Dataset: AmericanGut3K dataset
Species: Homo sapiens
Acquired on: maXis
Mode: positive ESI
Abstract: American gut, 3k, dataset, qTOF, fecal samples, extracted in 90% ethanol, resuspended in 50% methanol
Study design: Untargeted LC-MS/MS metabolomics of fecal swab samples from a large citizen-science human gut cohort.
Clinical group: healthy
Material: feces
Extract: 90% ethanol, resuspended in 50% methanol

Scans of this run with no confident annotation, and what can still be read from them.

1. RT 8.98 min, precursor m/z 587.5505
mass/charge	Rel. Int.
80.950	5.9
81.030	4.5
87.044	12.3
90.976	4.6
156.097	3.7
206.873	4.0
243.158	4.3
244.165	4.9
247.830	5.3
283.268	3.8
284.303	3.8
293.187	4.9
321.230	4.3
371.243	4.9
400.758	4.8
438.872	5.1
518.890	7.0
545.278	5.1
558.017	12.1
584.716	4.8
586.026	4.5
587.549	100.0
Ion formula probably C36H72N2NaO2+. Another ion of the same compound would help confirm this.

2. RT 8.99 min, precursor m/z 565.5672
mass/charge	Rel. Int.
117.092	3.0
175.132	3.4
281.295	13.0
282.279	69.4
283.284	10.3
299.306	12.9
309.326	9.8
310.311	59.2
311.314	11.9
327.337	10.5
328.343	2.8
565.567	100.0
[M+H]+ of C36H72N2O2; probably N-[2-(hexadecanoylamino)ethyl]octadecanamide, CCCCCCCCCCCCCCCCCC(=O)NCCNC(=O)CCCCCCCCCCCCCCC or a near isomer.
Possible structures for C36H72N2O2 [M+H]+ (probability): N-[2-(hexadecanoylamino)ethyl]octadecanamide, CCCCCCCCCCCCCCCCCC(=O)NCCNC(=O)CCCCCCCCCCCCCCC: 0.73; something else: 0.27
Peak formulas, by exact mass: 281.295 C18H37N2+; 282.279 C18H36NO+; 299.306 C18H39N2O+; 309.326 C20H41N2+; 310.311 C20H40NO+; 327.337 C20H43N2O+; 565.567 C36H73N2O2+ precursor

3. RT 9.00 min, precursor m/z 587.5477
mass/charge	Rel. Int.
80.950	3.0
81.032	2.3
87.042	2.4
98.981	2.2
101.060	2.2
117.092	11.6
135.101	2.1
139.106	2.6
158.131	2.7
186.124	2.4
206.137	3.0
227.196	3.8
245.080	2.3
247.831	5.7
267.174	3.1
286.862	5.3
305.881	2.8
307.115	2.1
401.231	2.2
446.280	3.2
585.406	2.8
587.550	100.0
Ion formula probably C36H72N2NaO2+. Another ion of the same compound would help confirm this.

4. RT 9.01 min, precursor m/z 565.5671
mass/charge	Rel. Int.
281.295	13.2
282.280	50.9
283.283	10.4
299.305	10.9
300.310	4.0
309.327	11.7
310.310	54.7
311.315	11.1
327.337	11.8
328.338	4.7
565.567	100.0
[M+H]+ of C36H72N2O2; probably N-[2-(hexadecanoylamino)ethyl]octadecanamide, CCCCCCCCCCCCCCCCCC(=O)NCCNC(=O)CCCCCCCCCCCCCCC or a near isomer. Class: Fatty Acyls.
Possible structures for C36H72N2O2 [M+H]+ (probability): N-[2-(hexadecanoylamino)ethyl]octadecanamide, CCCCCCCCCCCCCCCCCC(=O)NCCNC(=O)CCCCCCCCCCCCCCC: 0.73; something else: 0.27
Peak formulas, by exact mass: 281.295 C18H37N2+; 282.280 C18H36NO+; 299.305 C18H39N2O+; 309.327 C20H41N2+; 310.310 C20H40NO+; 327.337 C20H43N2O+; 565.567 C36H73N2O2+ precursor

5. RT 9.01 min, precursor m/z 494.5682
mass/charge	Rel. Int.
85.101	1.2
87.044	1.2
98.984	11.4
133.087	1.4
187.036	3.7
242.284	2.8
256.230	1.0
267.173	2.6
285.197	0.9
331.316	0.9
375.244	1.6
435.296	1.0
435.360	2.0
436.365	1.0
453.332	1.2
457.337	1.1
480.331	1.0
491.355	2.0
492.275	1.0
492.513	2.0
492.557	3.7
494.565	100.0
Ion formula probably C34H72N+. A better scan would help confirm this.

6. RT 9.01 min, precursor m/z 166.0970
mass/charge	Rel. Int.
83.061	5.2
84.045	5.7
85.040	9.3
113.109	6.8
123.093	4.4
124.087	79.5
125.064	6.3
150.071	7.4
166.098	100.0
Ion C8H12N3O+, likely [M+H]+ of C8H11N3O; structure open. A better scan would help confirm this.
Possible structures for C8H11N3O [M+H]+ (probability): CC(=O)Nc1cnc(C)nc1C (in silico): 0.06; N-(2,5-dimethylpyrimidin-4-yl)acetamide, CC(=O)Nc1nc(C)ncc1C (in silico): 0.05; N-(4,6-dimethylpyrimidin-2-yl)acetamide, CC(=O)Nc1nc(C)cc(C)n1: 0.05; 1-(4,6-dimethyl-1,3,5-triazin-2-yl)propan-2-one, CC(=O)Cc1nc(C)nc(C)n1: 0.05; something else: 0.79
Peak formulas, by exact mass: 83.061 C4H7N2+ loss of C4H5NO; 84.045 C4H6NO+ loss of C4H6N2; 85.040 C3H5N2O+ loss of C5H7N; 124.087 C6H10N3+ loss of C2H2O; 166.098 C8H12N3O+ precursor

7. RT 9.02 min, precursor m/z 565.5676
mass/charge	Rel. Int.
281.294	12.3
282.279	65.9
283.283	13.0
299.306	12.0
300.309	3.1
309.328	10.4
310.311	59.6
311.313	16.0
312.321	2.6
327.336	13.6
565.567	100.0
[M+H]+ of C36H72N2O2; probably N-[2-(hexadecanoylamino)ethyl]octadecanamide, CCCCCCCCCCCCCCCCCC(=O)NCCNC(=O)CCCCCCCCCCCCCCC or a near isomer. Class: Fatty Acyls.
Possible structures for C36H72N2O2 [M+H]+ (probability): N-[2-(hexadecanoylamino)ethyl]octadecanamide, CCCCCCCCCCCCCCCCCC(=O)NCCNC(=O)CCCCCCCCCCCCCCC: 0.73; something else: 0.27
Peak formulas, by exact mass: 281.294 C18H37N2+; 282.279 C18H36NO+; 299.306 C18H39N2O+; 310.311 C20H40NO+; 327.336 C20H43N2O+; 565.567 C36H73N2O2+ precursor

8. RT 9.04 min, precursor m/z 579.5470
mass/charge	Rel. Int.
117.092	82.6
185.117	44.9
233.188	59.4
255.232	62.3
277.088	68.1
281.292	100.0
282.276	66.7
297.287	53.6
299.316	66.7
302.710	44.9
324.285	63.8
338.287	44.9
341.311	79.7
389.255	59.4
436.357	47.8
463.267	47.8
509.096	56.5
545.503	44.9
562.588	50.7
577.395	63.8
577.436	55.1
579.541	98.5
Ion formula probably C36H71N2O3+. A better scan would help confirm this. Some main peaks are unassigned, so the spectrum may be mixed.

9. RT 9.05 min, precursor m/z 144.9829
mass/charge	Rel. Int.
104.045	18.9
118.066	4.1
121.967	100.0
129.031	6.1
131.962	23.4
Ion formula probably C5H2N2NaS+. A better scan would help confirm this. Some main peaks are unassigned, so the spectrum may be mixed.

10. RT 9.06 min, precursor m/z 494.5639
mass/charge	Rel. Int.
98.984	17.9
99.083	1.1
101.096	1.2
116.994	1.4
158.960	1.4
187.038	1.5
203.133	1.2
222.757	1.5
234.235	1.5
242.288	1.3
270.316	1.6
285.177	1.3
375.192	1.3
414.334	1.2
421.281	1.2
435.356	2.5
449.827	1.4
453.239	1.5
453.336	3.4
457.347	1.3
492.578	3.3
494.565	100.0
Ion formula probably C34H72N+. A better scan would help confirm this.

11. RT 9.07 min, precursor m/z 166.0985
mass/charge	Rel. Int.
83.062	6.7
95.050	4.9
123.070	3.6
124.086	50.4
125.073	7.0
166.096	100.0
Ion C8H12N3O+, likely [M+H]+ of C8H11N3O; structure open. A better scan would help confirm this.
Peak formulas, by exact mass: 95.050 C6H7O+ loss of C2H5N3; 124.086 C6H10N3+ loss of C2H2O; 166.096 C8H12N3O+ precursor

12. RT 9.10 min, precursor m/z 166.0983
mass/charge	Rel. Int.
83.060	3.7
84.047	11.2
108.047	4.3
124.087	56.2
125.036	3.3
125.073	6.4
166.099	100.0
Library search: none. Formula: undetermined. Losses from the precursor: C2H2O to 124.087. Low-mass fragments fit 83.060 C4H7N2+.

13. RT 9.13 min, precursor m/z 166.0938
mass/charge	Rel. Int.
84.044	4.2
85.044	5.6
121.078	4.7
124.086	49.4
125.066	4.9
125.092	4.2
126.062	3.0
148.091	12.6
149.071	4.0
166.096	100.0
Ion formula probably C10H13O2+. The selected precursor is its M+1 isotope peak.

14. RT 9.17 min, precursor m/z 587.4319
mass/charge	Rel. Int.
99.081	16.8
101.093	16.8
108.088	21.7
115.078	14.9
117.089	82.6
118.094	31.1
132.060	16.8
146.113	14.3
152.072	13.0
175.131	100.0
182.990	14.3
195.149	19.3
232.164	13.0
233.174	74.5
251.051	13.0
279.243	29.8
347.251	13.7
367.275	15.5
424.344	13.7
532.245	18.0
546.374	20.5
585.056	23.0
Ion formula probably C36H59O6+. A better scan would help confirm this.

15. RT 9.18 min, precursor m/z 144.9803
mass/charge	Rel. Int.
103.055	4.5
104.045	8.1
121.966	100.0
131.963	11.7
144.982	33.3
Likely inorganic or metal-containing ion.

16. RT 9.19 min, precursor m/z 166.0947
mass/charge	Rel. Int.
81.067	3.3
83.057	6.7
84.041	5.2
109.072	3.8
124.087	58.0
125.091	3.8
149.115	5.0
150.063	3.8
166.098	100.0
Ion formula probably C10H13O2+. The selected precursor is its M+1 isotope peak.

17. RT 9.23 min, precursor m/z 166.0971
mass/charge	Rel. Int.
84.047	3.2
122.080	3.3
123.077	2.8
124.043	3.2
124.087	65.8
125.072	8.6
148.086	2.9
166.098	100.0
Ion C8H12N3O+, likely [M+H]+ of C8H11N3O; structure open. A better scan would help confirm this.
Possible structures for C8H11N3O [M+H]+ (probability): CC(=O)Nc1cnc(C)nc1C (in silico): 0.06; N-(2,5-dimethylpyrimidin-4-yl)acetamide, CC(=O)Nc1nc(C)ncc1C (in silico): 0.05; N-(4,6-dimethylpyrimidin-2-yl)acetamide, CC(=O)Nc1nc(C)cc(C)n1: 0.05; 1-(4,6-dimethyl-1,3,5-triazin-2-yl)propan-2-one, CC(=O)Cc1nc(C)nc(C)n1: 0.05; something else: 0.79
Peak formulas, by exact mass: 124.087 C6H10N3+ loss of C2H2O; 148.086 C8H10N3+ loss of H2O; 166.098 C8H12N3O+ precursor

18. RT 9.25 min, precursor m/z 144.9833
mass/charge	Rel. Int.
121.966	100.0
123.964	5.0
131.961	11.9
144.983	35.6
Likely inorganic or metal-containing ion.

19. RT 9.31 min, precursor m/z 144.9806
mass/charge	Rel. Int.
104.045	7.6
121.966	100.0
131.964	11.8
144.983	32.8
Likely inorganic or metal-containing ion.

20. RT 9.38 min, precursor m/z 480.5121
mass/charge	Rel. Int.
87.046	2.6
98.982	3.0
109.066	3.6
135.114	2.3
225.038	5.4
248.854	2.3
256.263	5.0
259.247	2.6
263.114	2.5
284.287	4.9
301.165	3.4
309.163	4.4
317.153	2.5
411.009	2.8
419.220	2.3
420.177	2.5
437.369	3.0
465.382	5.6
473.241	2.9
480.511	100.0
Ion formula probably C32H66NO+. A better scan would help confirm this.

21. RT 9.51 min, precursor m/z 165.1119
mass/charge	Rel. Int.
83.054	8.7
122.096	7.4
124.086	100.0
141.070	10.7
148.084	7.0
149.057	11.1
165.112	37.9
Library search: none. Formula: undetermined. Low-mass fragments fit 124.086 C6H10N3+, 122.096 C8H12N+.

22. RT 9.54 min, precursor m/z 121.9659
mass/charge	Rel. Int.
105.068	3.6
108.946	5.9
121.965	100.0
Likely inorganic or metal-containing ion. A better scan would help confirm this.
